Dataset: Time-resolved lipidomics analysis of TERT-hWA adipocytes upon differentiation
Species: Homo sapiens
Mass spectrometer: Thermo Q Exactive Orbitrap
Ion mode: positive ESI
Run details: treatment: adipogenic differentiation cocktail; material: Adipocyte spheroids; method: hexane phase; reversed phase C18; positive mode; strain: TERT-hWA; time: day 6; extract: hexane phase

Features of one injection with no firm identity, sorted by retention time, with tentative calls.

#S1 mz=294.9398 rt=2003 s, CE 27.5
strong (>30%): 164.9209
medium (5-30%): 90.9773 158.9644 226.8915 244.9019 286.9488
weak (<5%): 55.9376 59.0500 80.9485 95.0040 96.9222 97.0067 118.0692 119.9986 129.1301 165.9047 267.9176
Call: Likely inorganic or metal-containing ion. A better scan would help confirm this. (p = 0.78) The spectrum may be mixed.

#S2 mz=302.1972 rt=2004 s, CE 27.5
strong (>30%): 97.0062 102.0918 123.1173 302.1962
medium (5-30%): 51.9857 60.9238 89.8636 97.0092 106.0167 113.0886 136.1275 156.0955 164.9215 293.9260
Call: Fragments with one fitting formula: 123.1173 C9H15+, 102.0918 C5H12NO+. The spectrum may be mixed.

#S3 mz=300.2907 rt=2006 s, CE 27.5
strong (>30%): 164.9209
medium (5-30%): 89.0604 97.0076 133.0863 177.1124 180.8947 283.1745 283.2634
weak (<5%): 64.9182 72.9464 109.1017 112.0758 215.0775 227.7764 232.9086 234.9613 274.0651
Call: Tentative composition C18H38NO2+. Some main peaks are unassigned, so the spectrum may be mixed. The spectrum may be mixed.

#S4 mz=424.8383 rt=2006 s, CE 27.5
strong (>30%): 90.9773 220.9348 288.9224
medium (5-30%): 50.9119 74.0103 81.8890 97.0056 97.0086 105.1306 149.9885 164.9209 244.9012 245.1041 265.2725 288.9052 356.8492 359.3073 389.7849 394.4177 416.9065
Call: Likely inorganic or metal-containing ion. (p = 0.80) The spectrum may be mixed.

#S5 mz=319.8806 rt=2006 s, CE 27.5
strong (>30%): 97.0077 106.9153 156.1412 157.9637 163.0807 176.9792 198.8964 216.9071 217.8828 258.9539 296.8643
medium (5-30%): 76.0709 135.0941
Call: Likely inorganic or metal-containing ion. (p = 0.80) The spectrum may be mixed.

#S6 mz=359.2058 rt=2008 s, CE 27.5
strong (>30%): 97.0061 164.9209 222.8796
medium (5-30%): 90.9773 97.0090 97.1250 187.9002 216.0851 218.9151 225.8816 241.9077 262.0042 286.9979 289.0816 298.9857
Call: Tentative composition C21H28NO4+. What was isolated is the M+1 isotope of that ion. The spectrum may be mixed.

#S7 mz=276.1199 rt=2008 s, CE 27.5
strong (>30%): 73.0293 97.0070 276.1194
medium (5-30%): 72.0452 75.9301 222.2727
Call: Fragments with one fitting formula: 73.0293 C3H5O2+, 72.0452 C3H6NO+. The spectrum may be mixed.

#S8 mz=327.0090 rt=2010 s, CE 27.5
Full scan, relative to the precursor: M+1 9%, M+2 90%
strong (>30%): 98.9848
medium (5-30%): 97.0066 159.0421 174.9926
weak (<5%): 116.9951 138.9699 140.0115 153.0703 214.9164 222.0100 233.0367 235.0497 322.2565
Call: Tentative composition C9H19Cl3O4P+.

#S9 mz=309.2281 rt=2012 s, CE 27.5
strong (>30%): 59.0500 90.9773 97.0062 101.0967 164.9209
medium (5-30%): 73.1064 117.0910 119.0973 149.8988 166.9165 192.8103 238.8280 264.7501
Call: [M+H]+ of C15H32O6; best candidate, uncertain: PPG (5), CC(O)COC(C)COC(C)COC(C)COC(C)CO. Some main peaks are unassigned, so the spectrum may be mixed. The spectrum may be mixed.

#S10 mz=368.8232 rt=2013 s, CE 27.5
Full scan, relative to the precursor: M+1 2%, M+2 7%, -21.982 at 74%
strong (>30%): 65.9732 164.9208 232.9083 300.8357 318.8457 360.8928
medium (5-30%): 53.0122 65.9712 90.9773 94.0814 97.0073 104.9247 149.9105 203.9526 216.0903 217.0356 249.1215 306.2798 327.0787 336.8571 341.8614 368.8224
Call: Likely inorganic or metal-containing ion. (p = 0.80)

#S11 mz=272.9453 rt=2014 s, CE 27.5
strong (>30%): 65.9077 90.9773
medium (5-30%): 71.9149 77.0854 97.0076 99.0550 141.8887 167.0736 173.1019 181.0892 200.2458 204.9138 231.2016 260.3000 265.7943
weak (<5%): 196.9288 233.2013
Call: Likely inorganic or metal-containing ion. (p = 0.80) The spectrum may be mixed.

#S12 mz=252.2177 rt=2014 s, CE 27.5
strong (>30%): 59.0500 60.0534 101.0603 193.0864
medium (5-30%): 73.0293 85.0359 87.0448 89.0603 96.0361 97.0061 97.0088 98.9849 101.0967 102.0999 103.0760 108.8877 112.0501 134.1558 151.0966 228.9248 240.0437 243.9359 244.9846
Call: Not annotated. The spectrum may be mixed.

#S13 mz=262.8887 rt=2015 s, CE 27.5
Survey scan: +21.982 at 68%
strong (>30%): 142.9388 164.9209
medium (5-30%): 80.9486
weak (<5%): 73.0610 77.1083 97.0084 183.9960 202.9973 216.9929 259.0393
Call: Likely inorganic or metal-containing ion. (p = 0.80)

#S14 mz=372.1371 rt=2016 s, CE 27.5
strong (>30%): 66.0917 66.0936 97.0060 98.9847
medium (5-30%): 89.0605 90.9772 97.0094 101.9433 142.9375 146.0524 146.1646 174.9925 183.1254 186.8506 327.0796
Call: Fragments with one fitting formula: 89.0605 C4H9O2+. The spectrum may be mixed.

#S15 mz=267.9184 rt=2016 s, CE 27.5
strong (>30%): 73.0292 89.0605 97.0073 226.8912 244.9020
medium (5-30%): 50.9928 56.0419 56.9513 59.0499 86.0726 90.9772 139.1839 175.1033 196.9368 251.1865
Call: Likely inorganic or metal-containing ion. A better scan would help confirm this. (p = 0.78) The spectrum may be mixed.

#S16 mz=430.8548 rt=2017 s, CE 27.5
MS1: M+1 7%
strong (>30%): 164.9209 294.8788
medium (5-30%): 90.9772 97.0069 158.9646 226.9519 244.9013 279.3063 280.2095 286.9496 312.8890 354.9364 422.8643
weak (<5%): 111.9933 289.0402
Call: Likely inorganic or metal-containing ion. (p = 0.80)
